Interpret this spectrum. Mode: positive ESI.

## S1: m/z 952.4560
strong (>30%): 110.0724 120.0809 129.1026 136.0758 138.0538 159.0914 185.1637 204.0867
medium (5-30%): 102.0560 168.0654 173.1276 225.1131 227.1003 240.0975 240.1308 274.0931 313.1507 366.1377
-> Low-mass fragments fit 129.1026 C6H13N2O+, 120.0809 C8H10N+, 102.0560 C4H8NO2+. No confident formula. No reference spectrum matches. tR 7.8 min.

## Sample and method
Source: Homo sapiens
MS platform: maXis
Preparation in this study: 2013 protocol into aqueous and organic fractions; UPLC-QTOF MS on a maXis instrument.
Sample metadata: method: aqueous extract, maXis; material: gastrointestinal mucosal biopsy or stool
Data set: Human dataset
